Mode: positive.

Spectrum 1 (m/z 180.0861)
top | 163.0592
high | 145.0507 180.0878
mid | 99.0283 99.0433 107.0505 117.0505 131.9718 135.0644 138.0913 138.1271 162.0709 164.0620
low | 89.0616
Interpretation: Mass differences fit NH3 to 163.0592. The ion is C6H14NO5+. This scan alone may not settle the call. Confidence 0.97. Observed at 6.3 min.

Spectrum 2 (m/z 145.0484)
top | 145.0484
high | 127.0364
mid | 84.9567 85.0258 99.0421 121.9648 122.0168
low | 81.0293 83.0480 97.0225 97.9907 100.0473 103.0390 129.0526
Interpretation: Mass differences fit CH2O2 to 99.0421. Ion formula probably C6H9O4+. May be an in-source fragment. Observed at 6.3 min.

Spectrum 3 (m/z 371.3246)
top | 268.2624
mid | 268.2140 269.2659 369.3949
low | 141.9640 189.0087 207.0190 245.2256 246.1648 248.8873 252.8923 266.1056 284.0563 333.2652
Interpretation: Tentative formulas, best first: C21H43N2O3+ (44% of fragment height). Observed at 6.3 min.

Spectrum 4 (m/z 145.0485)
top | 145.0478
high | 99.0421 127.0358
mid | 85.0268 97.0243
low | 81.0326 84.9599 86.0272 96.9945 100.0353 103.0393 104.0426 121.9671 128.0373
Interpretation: Mass differences fit CH2O2 to 99.0421, C2H4O2 to 85.0268. Ion formula probably C6H9O4+. May be an in-source fragment. Observed at 6.3 min.

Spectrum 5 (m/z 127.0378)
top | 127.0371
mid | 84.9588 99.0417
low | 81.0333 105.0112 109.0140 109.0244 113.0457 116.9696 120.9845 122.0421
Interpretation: Mass differences fit CO to 99.0417, CH2O2 to 81.0333. Ion formula probably C6H7O3+. May be an in-source fragment. Observed at 6.5 min.

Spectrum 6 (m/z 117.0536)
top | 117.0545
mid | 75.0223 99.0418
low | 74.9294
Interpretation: Mass differences fit H2O to 99.0418. Ion formula probably C5H9O3+. This scan alone may not settle the call. Observed at 6.7 min.

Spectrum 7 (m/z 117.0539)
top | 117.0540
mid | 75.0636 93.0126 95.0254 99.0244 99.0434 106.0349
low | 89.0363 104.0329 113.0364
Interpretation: Mass differences fit H2O to 99.0434. C5H9O3+; most likely C5H8O3 as [M+H]+. No structure assigned. Observed at 6.7 min.

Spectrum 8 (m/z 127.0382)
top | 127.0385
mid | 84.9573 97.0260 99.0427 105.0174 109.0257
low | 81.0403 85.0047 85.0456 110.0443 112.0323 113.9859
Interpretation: Mass differences fit CO to 99.0427. Ion formula probably C6H7O3+. May be an in-source fragment. Observed at 6.7 min.

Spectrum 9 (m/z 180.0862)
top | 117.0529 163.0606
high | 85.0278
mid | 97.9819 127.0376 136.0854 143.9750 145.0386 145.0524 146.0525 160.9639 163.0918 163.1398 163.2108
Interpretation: Mass differences fit NH3 to 163.0606. Low-mass fragments fit 117.0529 C5H9O3+. Observed at 6.8 min.

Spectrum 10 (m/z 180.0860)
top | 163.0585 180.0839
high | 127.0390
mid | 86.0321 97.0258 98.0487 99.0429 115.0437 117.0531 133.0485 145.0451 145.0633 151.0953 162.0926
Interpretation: Mass differences fit NH3 to 163.0585. Low-mass fragments fit 117.0531 C5H9O3+. Observed at 6.8 min.

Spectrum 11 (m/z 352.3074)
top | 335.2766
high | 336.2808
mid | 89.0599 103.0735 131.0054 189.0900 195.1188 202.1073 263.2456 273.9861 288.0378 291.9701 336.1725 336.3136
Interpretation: Low-mass fragments fit 89.0599 C4H9O2+. Observed at 6.8 min.

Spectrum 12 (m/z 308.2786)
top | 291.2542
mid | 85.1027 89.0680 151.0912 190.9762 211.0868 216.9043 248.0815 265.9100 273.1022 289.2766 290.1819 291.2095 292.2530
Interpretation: No confident match or formula. Observed at 6.8 min.

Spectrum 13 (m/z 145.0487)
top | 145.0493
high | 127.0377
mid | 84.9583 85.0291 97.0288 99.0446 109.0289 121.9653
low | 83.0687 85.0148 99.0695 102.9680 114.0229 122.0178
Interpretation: Mass differences fit H2O to 127.0377. Ion formula probably C6H9O4+. May be an in-source fragment. Confidence 0.69. Observed at 6.8 min.

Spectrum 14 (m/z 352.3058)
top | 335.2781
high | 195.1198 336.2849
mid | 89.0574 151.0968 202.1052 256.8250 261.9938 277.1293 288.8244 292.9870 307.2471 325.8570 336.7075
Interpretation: Mass differences fit NH3 to 335.2781. Ion formula probably C18H42NO5+. Observed at 6.8 min.

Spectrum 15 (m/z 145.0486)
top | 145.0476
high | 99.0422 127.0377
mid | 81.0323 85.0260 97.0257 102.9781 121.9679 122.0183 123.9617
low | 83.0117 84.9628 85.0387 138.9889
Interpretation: Mass differences fit H2O to 127.0377, CH2O2 to 99.0422, CH2O2 + H2O to 81.0323. Low-mass fragments fit 85.0387 C3H5N2O+. Observed at 6.9 min.

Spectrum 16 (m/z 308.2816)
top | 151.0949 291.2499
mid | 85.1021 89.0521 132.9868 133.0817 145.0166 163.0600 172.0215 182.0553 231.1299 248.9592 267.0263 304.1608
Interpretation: Low-mass fragments fit 85.1021 C6H13+. Observed at 6.9 min.

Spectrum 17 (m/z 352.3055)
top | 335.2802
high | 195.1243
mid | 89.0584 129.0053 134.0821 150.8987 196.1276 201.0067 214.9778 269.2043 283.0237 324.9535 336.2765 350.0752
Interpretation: Mass differences fit NH3 to 335.2802. Low-mass fragments fit 89.0584 C4H9O2+. Observed at 6.9 min.

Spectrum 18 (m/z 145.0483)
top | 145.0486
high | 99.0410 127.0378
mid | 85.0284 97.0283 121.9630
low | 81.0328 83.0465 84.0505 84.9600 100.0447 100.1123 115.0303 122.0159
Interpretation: Mass differences fit H2O to 127.0378, C2H4O2 to 85.0284, CH2O2 + H2O to 81.0328. Low-mass fragments fit 85.0284 C4H5O2+. Observed at 6.9 min.

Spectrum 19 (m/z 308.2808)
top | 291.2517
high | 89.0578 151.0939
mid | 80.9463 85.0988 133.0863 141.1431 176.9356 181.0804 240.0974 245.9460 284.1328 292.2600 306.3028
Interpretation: Ion formula probably C16H38NO4+. Much of the strong signal is not assigned to this ion. Observed at 6.9 min.

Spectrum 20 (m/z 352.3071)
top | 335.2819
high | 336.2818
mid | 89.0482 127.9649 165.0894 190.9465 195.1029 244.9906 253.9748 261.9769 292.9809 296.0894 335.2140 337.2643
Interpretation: Mass differences fit NH3 to 335.2819. Observed at 6.9 min.

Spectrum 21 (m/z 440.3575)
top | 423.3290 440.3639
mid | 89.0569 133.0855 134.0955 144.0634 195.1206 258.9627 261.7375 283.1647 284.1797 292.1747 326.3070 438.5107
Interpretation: Mass differences fit NH3 to 423.3290. Observed at 6.9 min.

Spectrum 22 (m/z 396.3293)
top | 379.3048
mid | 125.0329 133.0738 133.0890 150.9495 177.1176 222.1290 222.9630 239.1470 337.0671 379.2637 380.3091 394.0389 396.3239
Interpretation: Mass differences fit NH3 to 379.3048. Observed at 6.9 min.

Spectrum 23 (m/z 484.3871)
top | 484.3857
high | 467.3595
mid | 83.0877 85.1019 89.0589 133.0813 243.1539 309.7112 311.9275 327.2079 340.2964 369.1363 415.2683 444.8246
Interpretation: Mass differences fit NH3 to 467.3595. Low-mass fragments fit 89.0589 C4H9O2+, 85.1019 C6H13+. Observed at 6.9 min.

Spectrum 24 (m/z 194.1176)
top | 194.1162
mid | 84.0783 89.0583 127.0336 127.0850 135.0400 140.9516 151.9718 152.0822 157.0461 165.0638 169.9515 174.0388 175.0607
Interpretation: Ion formula probably C11H16NO2+. The call may need more than this one scan. Observed at 6.9 min.

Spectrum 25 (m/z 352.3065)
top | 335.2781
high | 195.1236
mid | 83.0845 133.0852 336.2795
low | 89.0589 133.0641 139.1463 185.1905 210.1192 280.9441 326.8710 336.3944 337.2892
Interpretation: Mass differences fit NH3 to 335.2781. Low-mass fragments fit 83.0845 C6H11+. Observed at 6.9 min.

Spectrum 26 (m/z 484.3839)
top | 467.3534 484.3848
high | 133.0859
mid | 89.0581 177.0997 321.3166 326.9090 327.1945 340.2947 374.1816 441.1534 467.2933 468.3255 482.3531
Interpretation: Ion formula probably C24H54NO8+. The call may need more than this one scan. Confidence 0.51. Observed at 6.9 min.
Chance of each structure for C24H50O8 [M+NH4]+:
  CCCCCCCCCCOCCOCCOCCOCCOCCOCCOCCO (0.14)
  not listed (0.86)

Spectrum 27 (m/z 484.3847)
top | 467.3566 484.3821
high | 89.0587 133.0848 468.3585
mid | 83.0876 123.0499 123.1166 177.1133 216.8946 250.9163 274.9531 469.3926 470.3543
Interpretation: Mass differences fit NH3 to 467.3566. Low-mass fragments fit 123.1166 C9H15+, 89.0587 C4H9O2+. Tentative formulas, best first: C23H55N3O5P+ (45% of fragment height). Observed at 6.9 min.

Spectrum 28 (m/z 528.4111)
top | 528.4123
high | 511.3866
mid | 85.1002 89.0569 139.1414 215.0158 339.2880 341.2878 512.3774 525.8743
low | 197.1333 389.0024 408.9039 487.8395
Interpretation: Mass differences fit NH3 to 511.3866. Low-mass fragments fit 85.1002 C6H13+. Observed at 7.0 min.

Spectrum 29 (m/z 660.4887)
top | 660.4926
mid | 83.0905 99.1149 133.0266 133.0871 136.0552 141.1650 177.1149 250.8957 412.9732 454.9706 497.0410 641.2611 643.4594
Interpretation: Mass differences fit NH3 to 643.4594. Ion formula probably C32H70NO12+. Observed at 7.0 min.

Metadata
Organism: Homo sapiens
Instrument: maXis
This injection: blank or medium control
Study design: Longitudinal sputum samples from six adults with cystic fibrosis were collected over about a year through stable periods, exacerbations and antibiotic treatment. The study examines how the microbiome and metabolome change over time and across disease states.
Sample: clinical group: cystic fibrosis; extract: ethyl acetate and methanol; material: sputum; method: Bruker maXis Impact II, C18 reversed-phase LC-MS/MS
Dataset: Longitudinal CF Sputum Samples
